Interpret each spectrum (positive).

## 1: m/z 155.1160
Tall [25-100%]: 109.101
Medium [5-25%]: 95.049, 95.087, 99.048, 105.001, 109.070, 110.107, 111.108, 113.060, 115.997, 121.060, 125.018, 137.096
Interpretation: Best ion formula, uncertain: C8H15N2O+. This scan alone may not settle the call. Elutes at 4.3 min.

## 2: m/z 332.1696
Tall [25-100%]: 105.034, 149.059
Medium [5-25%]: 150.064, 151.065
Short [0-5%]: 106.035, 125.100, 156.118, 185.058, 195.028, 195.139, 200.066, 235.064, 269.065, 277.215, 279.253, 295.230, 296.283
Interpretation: Best ion formula, uncertain: C15H26NO7+. The call may need more than this one scan. Confidence 0.57. Elutes at 5.4 min.
Peaks:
149.059 = C9H9O2+
105.034 = C7H5O+

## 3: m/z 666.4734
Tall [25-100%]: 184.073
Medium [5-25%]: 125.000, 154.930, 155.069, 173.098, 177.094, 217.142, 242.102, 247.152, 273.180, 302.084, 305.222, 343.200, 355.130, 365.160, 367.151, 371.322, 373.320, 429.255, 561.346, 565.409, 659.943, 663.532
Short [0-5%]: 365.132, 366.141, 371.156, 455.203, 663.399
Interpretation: Best ion formula, uncertain: C34H69NO9P+. Confidence 0.58. Elutes at 6.4 min.
Peaks:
429.255 = C19H42O8P+
367.151 = C15H28O8P+
273.180 = C18H25O2+
247.152 = C12H23O5+
242.102 = C11H16NO5+
217.142 = C11H21O4+
155.069 = C8H11O3+
125.000 = C2H6O4P+

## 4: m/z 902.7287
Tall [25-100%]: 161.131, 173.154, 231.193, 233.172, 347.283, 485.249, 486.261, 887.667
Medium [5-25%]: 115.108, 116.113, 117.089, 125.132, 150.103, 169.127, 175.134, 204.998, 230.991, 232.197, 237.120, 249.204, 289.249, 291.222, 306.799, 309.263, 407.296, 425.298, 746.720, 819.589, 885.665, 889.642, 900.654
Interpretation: Best ion formula, uncertain: C58H96NO6+. Confidence 0.58. Elutes at 7.9 min.
Peaks:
746.720 = C52H92NO+
486.261 = C31H36NO4+
425.298 = C28H41O3+
407.296 = C28H39O2+
289.249 = C20H33O+
249.204 = C13H29O4+
233.172 = C12H25O4+
231.193 = C13H27O3+
173.154 = C10H21O2+
161.131 = C12H17+
125.132 = C9H17+
117.089 = C6H13O2+

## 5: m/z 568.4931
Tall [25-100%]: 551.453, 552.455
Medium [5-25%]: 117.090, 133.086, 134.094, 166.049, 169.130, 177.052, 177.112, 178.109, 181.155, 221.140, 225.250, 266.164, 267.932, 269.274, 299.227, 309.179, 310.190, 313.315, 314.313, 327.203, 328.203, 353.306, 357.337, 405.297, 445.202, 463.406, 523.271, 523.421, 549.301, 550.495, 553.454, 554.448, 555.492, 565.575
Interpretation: Best ion formula, uncertain: C34H66NO5+. This ion alone may not settle the call. Elutes at 8.0 min.

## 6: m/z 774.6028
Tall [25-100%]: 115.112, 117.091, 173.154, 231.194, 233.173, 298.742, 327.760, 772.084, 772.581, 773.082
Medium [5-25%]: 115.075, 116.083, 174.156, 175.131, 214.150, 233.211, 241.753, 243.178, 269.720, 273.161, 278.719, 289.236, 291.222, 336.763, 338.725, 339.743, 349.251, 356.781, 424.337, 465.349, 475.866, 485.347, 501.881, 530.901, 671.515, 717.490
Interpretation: Best ion formula, uncertain: C43H85NO8P+. Elutes at 8.9 min.

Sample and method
Sample origin: Homo sapiens
MS platform: maXis
Preparation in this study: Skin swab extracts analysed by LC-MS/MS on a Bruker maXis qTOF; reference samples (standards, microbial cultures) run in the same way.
Material: skin swab
Title: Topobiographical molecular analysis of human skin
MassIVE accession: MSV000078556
